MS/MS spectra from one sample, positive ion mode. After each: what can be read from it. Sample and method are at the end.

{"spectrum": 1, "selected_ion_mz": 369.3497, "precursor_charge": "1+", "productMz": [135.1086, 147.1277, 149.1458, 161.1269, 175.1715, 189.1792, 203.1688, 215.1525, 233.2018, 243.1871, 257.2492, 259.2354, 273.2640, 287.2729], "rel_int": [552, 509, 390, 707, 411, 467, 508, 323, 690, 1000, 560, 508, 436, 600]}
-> Ion formula C27H45+; adduct and structure open. This scan alone may not settle the call. Much of the strong signal is not assigned to this ion. It comes off at 1724 s.

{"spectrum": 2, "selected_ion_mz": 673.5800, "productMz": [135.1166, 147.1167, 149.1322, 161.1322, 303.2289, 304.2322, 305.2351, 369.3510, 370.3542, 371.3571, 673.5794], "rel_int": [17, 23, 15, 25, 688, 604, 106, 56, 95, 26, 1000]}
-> Best ion formula, uncertain: C45H76NaO2+. The selected precursor is its M+2 isotope peak. It comes off at 1724 s.

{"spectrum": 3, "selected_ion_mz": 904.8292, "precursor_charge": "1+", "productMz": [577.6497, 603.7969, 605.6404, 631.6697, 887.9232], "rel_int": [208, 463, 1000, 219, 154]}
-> Best ion formula, uncertain: C57H110NO6+. This scan alone may not settle the call. It comes off at 1728 s.

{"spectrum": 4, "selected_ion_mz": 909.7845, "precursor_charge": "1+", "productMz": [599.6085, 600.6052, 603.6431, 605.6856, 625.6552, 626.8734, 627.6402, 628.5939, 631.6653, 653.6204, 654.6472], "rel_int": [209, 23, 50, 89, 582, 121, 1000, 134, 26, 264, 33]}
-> Likely formula C57H106O6 ([M+Na]+, ion C57H106NaO6+). This scan alone may not settle the call. Confidence 0.89. It comes off at 1728 s.
Annotated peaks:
603.6431: C42H83O+

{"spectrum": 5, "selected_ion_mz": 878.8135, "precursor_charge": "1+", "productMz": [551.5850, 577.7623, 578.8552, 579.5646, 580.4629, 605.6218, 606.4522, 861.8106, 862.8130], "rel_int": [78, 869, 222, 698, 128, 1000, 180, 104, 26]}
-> Best ion formula, uncertain: C55H108NO6+. This scan alone may not settle the call. It comes off at 1729 s.

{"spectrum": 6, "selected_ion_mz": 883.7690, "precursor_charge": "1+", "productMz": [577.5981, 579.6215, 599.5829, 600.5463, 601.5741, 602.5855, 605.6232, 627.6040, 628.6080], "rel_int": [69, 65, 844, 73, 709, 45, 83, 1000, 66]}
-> Likely formula C55H104O6 ([M+Na]+, ion C55H104NaO6+). This scan alone may not settle the call. Confidence 0.91. It comes off at 1730 s.
Annotated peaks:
605.6232: C41H81O2+
601.5741: C37H77O5+

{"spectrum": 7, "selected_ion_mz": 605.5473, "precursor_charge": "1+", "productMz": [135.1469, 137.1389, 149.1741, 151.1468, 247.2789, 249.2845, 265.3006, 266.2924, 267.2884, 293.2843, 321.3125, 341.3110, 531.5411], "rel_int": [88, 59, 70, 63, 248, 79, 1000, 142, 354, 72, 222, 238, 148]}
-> Best ion formula, uncertain: C39H73O4+. This scan alone may not settle the call. It comes off at 1731 s.

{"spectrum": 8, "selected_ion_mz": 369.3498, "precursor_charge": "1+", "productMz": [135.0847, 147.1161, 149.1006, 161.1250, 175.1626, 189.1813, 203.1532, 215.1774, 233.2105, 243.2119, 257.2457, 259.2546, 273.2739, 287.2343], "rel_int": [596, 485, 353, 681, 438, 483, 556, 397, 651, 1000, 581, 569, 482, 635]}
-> Best ion formula, uncertain: C27H45+. This scan alone may not settle the call. Much of the strong signal is not assigned to this ion. It comes off at 1732 s.

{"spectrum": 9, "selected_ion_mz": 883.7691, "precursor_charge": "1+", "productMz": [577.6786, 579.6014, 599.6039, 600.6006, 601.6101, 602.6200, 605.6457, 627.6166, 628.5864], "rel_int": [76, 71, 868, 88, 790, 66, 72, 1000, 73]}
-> Ion formula C55H104NaO6+; adduct and structure open. This scan alone may not settle the call. It comes off at 1739 s.

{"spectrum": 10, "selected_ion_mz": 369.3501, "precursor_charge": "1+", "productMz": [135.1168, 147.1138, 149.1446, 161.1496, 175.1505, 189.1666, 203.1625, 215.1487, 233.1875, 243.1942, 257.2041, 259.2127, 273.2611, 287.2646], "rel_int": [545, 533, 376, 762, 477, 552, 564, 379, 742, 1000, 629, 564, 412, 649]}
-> Best ion formula, uncertain: C27H45+. This scan alone may not settle the call. Much of the strong signal is not assigned to this ion. It comes off at 1741 s.

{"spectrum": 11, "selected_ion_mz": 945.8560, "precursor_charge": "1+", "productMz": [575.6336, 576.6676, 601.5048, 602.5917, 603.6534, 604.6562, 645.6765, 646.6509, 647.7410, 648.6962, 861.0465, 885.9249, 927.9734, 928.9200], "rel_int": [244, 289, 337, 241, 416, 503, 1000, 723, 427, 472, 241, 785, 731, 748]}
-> Best ion formula, uncertain: C59H113N2O6+. Another ion of the same compound would help confirm this. It comes off at 1741 s.

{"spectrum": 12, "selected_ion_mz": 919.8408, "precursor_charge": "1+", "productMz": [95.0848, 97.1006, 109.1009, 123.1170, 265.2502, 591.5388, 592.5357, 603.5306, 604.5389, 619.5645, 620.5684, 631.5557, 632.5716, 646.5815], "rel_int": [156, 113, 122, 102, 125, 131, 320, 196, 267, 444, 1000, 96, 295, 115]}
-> Best ion formula, uncertain: C57H111N2O6+. Another ion of the same compound would help confirm this. Confidence 0.75. It comes off at 1741 s.
Annotated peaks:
632.5716: C41H76O4+•
619.5645: C40H75O4+
603.5306: C34H71N2O6+
123.1170: C9H15+
109.1009: C8H13+
97.1006: C7H13+
95.0848: C7H11+

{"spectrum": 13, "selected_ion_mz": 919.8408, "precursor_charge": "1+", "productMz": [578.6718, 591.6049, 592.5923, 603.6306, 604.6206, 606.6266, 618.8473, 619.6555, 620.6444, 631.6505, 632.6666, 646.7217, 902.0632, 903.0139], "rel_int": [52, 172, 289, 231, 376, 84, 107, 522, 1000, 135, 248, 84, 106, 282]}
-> Best ion formula, uncertain: C57H111N2O6+. Another ion of the same compound would help confirm this. Confidence 0.87. It comes off at 1742 s.
Annotated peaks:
646.7217: C45H92N+
632.6666: C43H86NO+
631.6505: C42H83N2O+
591.6049: C40H79O2+

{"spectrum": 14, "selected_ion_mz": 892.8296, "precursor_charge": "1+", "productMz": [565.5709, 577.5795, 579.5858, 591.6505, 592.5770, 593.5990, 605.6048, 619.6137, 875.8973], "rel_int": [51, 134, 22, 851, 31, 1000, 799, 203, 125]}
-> Best ion formula, uncertain: C56H110NO6+. This scan alone may not settle the call. It comes off at 1745 s.

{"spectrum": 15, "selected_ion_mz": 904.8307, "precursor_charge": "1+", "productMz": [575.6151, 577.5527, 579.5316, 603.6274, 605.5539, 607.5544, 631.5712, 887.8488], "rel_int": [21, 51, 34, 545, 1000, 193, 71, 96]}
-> Ion formula C57H110NO6+; adduct and structure open. It comes off at 1748 s.

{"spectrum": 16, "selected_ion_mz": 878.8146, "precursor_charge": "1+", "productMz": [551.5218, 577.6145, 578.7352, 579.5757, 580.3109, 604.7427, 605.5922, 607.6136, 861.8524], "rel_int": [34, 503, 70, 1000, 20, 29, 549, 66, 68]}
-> Ion formula C55H108NO6+; adduct and structure open. This scan alone may not settle the call. It comes off at 1748 s.

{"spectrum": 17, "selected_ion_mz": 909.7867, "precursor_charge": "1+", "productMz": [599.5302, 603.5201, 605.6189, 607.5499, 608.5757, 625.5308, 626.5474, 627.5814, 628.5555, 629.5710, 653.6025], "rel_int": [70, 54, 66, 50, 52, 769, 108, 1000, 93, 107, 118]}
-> Ion formula C57H106NaO6+; adduct and structure open. Another ion of the same compound would help confirm this. It comes off at 1749 s.

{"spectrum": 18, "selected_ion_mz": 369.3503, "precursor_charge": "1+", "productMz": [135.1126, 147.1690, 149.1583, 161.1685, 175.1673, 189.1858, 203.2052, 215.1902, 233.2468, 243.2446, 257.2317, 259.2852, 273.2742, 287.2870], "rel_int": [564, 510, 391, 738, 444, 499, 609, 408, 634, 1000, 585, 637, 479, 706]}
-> Best ion formula, uncertain: C27H45+. This scan alone may not settle the call. Much of the strong signal is not assigned to this ion. It comes off at 1752 s.

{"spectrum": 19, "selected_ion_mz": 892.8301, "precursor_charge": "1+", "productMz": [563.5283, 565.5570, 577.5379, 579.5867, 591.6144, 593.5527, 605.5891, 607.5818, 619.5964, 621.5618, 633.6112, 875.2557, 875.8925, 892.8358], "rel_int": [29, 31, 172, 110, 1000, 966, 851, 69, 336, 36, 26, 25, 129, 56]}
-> Best ion formula, uncertain: C56H110NO6+. This scan alone may not settle the call. It comes off at 1756 s.

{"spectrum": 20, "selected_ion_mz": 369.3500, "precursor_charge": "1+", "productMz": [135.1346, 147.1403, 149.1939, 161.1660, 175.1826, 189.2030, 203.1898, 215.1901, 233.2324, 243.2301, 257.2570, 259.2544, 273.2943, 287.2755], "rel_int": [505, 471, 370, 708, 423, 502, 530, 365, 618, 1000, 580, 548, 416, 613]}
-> Ion formula C27H45+; adduct and structure open. This scan alone may not settle the call. Much of the strong signal is not assigned to this ion. It comes off at 1760 s.

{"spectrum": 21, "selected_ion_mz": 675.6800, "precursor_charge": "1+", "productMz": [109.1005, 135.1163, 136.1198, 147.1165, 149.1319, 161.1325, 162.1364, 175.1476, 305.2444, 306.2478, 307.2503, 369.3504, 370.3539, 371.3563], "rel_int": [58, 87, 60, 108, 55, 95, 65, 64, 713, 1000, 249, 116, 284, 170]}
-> Small ions: 161.1325 C12H17+, 149.1319 C11H17+, 147.1165 C11H15+, 135.1163 C10H15+, 109.1005 C8H13+. It comes off at 1761 s.

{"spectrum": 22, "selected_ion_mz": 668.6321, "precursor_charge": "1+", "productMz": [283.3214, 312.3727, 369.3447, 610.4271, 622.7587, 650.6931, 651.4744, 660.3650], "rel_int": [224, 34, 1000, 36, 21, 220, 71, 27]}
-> Ion formula C45H82NO2+; adduct and structure open. Much of the strong signal is not assigned to this ion. It comes off at 1763 s.

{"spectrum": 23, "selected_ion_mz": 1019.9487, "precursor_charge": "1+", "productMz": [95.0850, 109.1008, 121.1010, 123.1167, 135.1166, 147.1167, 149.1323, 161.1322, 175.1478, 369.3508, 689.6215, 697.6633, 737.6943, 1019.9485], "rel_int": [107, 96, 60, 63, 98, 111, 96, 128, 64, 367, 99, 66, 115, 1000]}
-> Likely formula C72H122O2 ([M+H]+, ion C72H123O2+). This scan alone may not settle the call. Confidence 0.71. It comes off at 1765 s.
Ranked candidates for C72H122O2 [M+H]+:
CC(C)CCCC(C)C1CCC2C3CC=C4CC(CCCCCCCCC=CCCCCCCCC(=O)OC5CCC6(C)C(=CCC7C6CCC6(C)C(C(C)CCCC(C)C)CCC76)C5)CCC4(C)C3CCC12C: 0.25
not listed: 0.75
Annotated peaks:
1019.9485: precursor
737.6943: C54H89+
697.6633: C51H85+
689.6215: C48H81O2+
369.3508: C27H45+
175.1478: C13H19+
161.1322: C12H17+
149.1323: C11H17+
147.1167: C11H15+
135.1166: C10H15+
123.1167: C9H15+
121.1010: C9H13+
109.1008: C8H13+
95.0850: C7H11+

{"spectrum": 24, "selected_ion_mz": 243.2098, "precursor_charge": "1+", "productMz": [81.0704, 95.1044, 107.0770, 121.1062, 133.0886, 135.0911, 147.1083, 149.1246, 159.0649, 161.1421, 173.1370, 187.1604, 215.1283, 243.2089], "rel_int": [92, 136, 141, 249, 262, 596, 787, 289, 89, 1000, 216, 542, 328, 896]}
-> Ion formula C18H27+; adduct and structure open. This scan alone may not settle the call. Much of the strong signal is not assigned to this ion. It comes off at 1768 s.

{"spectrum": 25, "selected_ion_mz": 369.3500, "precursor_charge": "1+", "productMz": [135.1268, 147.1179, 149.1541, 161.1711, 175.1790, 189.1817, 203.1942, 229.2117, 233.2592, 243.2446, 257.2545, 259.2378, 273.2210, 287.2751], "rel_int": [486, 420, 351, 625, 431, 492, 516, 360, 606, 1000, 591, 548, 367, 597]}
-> Best ion formula, uncertain: C27H45+. This scan alone may not settle the call. Much of the strong signal is not assigned to this ion. It comes off at 1769 s.

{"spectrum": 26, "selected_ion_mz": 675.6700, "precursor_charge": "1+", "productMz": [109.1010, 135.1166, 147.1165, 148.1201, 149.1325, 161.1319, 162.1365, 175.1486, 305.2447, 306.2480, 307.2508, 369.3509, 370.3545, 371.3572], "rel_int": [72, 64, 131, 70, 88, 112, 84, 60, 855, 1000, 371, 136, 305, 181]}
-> Small ions: 161.1319 C12H17+, 149.1325 C11H17+, 147.1165 C11H15+, 135.1166 C10H15+, 109.1010 C8H13+. It comes off at 1769 s.

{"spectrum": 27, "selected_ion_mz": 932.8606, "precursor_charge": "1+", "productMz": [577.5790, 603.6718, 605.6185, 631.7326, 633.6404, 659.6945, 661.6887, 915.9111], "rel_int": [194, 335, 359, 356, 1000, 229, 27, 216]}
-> Best ion formula, uncertain: C59H114NO6+. Confidence 0.79. It comes off at 1775 s.

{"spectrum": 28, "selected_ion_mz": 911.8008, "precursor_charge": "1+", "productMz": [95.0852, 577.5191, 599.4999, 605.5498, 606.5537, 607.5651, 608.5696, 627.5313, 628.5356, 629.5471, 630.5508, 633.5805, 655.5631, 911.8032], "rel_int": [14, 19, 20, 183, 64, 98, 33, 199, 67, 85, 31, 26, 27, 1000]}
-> Likely formula C57H108O6 ([M+Na]+, ion C57H108NaO6+). Confidence 0.87. It comes off at 1775 s.
Annotated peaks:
911.8032: precursor
655.5631: C41H76NaO4+
633.5805: C41H77O4+
627.5313: C39H72NaO4+
607.5651: C39H75O4+
605.5498: C39H73O4+
599.4999: C37H68NaO4+
577.5191: C37H69O4+
95.0852: C7H11+

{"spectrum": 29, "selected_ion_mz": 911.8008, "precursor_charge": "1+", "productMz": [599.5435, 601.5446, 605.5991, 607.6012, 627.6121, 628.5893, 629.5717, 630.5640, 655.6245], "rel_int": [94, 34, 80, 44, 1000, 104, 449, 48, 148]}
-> Ion formula C57H108NaO6+; adduct and structure open. This scan alone may not settle the call. It comes off at 1776 s.

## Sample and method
Acquired on: LTQ Velos ETD
Run type: pooled QC
Method: LC-MS/MS lipidomics, positive mode
Study: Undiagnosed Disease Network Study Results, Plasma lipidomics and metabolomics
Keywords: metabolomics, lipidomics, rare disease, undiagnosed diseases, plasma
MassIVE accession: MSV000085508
